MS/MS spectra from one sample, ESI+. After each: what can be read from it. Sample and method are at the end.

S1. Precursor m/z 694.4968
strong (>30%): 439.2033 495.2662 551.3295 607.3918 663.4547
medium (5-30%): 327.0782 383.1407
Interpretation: Mass differences fit CH5N to 663.4547. Formula candidates: C43H69NO4P+ 0.13. Elutes at 10.9 min.

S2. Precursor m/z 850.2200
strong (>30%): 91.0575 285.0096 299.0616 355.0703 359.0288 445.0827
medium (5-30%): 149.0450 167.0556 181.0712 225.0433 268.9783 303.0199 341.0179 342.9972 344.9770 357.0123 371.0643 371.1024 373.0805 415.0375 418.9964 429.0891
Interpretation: Likely siloxane background ion. (p = 0.95). Elutes at 10.9 min.

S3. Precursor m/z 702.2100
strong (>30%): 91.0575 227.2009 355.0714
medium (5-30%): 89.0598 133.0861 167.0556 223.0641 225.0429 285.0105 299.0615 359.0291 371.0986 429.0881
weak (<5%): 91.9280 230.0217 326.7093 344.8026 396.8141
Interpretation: Fragments with one fitting formula: 133.0861 C6H13O3+, 89.0598 C4H9O2+. Elutes at 10.9 min.

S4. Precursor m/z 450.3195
strong (>30%): 194.1158 [C9H17NNaO2+] 360.3238 [C22H43NNaO+ (loss of C2H2O4)] 450.3190 [precursor]
medium (5-30%): 195.1187
weak (<5%): 77.9558 107.8558 308.1524 423.2255
Interpretation: Best ion formula, uncertain: C24H45NNaO5+. (p = 0.61). Elutes at 10.9 min.

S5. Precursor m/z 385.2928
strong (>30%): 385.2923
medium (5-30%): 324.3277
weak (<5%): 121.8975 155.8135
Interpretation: Ion formula C20H42NaO5+; adduct and structure open. Another ion of the same compound would help confirm this. Elutes at 10.9 min.

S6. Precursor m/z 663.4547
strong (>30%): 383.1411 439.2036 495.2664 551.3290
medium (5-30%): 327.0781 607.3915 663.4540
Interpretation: Mass differences fit C4H8 to 607.3915. Formula candidates: C42H64O4P+ 0.50. Elutes at 10.9 min.

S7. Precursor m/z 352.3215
strong (>30%): 81.0701 [C6H9+] 95.0856 [C7H11+] 109.1012 [C8H13+] 123.1167 [C9H15+] 335.2946 [C22H39O2+ (loss of NH3)]
medium (5-30%): 79.0543 [C6H7+] 83.0856 [C6H11+] 93.0699 [C7H9+] 97.1011 [C7H13+] 107.0855 [C8H11+] 121.1013 [C9H13+] 127.1116 [C8H15O+] 133.1014 [C10H13+] 135.1169 [C10H15+] 137.1330 [C10H17+] 141.1275 [C9H17O+] 149.1328 [C11H17+] 161.1332 [C12H17+] 175.1485 [C13H19+] 209.1901 [C14H25O+] 317.2840 [C22H37O+ (loss of H2O + NH3)] 352.3216 [precursor]
Interpretation: Tentatively the lipid FA 22:3 (C22H38O2, [M+NH4]+). (p = 0.55). Elutes at 11.0 min.

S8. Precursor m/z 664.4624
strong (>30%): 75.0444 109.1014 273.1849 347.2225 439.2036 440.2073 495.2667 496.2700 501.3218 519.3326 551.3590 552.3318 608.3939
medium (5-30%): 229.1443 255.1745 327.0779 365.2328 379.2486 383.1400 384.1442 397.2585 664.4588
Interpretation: Ion formula C32H67NNaO11+; adduct and structure open. Another ion of the same compound would help confirm this. Elutes at 11.0 min.

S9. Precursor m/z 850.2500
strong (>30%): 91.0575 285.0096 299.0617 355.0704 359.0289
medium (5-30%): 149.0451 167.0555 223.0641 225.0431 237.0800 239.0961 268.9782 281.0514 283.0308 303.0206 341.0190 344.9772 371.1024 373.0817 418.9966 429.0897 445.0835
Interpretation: Likely siloxane background ion. (p = 0.95). Elutes at 11.1 min.

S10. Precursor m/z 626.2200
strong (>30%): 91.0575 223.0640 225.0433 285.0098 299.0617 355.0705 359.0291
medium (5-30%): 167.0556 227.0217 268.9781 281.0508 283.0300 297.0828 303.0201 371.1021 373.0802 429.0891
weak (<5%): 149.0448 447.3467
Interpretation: Likely siloxane background ion. (p = 0.95). Elutes at 11.1 min.

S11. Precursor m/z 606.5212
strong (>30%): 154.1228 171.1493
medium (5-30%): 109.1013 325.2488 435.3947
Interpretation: Fragments with one fitting formula: 154.1228 C9H16NO+, 109.1013 C8H13+. Formula candidates: C36H68N3O4+ 0.36. Elutes at 11.1 min.

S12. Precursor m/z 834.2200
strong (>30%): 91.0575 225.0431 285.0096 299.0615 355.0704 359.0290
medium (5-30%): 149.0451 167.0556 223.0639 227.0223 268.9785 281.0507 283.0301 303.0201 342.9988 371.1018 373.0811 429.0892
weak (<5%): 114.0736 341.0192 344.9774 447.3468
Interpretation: Likely siloxane background ion. (p = 0.95). Elutes at 11.1 min.

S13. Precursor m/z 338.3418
strong (>30%): 81.0701 [C6H9+] 83.0857 [C6H11+] 95.0855 [C7H11+] 97.1011 [C7H13+] 121.1015 [C9H13+] 135.1170 [C10H15+] 303.3043 [C22H39+ (loss of H2O + NH3)] 321.3158 [C22H41O+ (loss of NH3)] 338.3424 [precursor]
medium (5-30%): 85.1016 [C6H13+] 93.0700 [C7H9+] 97.0650 [C6H9O+] 100.0758 [C5H10NO+] 107.0855 [C8H11+] 109.1013 [C8H13+] 111.0806 [C7H11O+] 111.1169 [C8H15+] 114.0913 [C6H12NO+] 123.1169 [C9H15+] 125.0963 [C8H13O+] 149.1325 [C11H17+] 177.1642 [C13H21+]
Interpretation: Ion C22H44NO+, likely [M+H]+ of C22H43NO; structure open. Likely class: Fatty Acyls. (p = 0.97). Elutes at 11.1 min.

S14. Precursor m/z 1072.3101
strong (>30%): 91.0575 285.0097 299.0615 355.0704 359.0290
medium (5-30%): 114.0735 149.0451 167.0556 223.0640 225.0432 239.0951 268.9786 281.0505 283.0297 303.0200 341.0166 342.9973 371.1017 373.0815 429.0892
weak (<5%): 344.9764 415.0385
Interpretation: Likely siloxane background ion. (p = 0.95). Elutes at 11.1 min.

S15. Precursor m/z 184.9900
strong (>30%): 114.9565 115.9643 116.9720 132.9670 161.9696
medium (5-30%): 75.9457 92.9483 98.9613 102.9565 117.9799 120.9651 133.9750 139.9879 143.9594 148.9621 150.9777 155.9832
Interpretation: Likely inorganic or metal-containing ion. (p = 0.80). Elutes at 11.2 min.

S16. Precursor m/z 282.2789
strong (>30%): 81.0701 [C6H9+] 83.0857 [C6H11+] 95.0856 [C7H11+] 97.1013 [C7H13+] 109.1013 [C8H13+] 111.1169 [C8H15+] 121.1012 [C9H13+] 135.1168 [C10H15+] 149.1326 [C11H17+] 247.2421 [C18H31+ (loss of H2O + NH3)] 265.2526 [C18H33O+ (loss of NH3)] 282.2790 [precursor]
medium (5-30%): 85.1013 [C6H13+] 93.0700 [C7H9+] 97.0649 [C6H9O+] 100.0757 [C5H10NO+] 107.0856 [C8H11+] 111.0805 [C7H11O+] 114.0914 [C6H12NO+] 125.0961 [C8H13O+] 128.1070 [C7H14NO+] 163.1482
Interpretation: Tentatively the lipid FA 18:1 amide (C18H35NO, [M+H]+). (p = 0.52). Elutes at 11.2 min.

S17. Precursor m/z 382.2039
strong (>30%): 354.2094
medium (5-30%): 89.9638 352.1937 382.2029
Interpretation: Mass differences fit CO to 354.2094, CH2O to 352.1937. Formula candidates: C20H32NO4S+ 0.32. Elutes at 11.2 min.

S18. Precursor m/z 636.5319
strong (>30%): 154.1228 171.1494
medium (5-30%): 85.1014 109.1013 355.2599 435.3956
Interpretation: Formula candidates: C37H70N3O5+ 0.53. If C37H70N3O5+: fragments: 435.3956 C27H51N2O2+, 355.2599 C19H35N2O4+, 171.1494 C9H19N2O+, 154.1228 C9H16NO+, 109.1013 C8H13+, 85.1014 C6H13+. Elutes at 11.2 min.

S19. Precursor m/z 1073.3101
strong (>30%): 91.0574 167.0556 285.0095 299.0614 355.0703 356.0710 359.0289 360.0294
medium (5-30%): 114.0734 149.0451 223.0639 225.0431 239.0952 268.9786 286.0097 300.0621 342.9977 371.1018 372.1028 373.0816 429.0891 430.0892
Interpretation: Likely siloxane background ion. (p = 0.95). Elutes at 11.2 min.

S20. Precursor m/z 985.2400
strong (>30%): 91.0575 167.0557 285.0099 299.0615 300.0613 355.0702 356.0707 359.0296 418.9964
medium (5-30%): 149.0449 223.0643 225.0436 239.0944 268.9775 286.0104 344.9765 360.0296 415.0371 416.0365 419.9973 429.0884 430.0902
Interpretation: Likely siloxane background ion. (p = 0.95). Elutes at 11.2 min.

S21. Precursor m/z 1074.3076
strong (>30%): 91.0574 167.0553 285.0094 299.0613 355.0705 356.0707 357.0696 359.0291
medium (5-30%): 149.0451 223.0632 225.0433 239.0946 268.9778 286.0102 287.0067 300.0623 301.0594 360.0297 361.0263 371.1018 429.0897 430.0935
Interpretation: Likely siloxane background ion. (p = 0.95). Elutes at 11.3 min.

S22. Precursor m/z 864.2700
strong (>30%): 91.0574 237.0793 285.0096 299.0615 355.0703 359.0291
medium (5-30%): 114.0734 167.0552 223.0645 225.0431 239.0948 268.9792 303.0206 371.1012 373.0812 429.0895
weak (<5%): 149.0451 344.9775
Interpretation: Likely siloxane background ion. (p = 0.95). Elutes at 11.3 min.

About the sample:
Source given for the study: environmental samples
MS platform: Q Exactive
Material: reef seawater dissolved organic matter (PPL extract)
Extract: solid-phase extraction (PPL)
Setting: coral reef, Moorea
Data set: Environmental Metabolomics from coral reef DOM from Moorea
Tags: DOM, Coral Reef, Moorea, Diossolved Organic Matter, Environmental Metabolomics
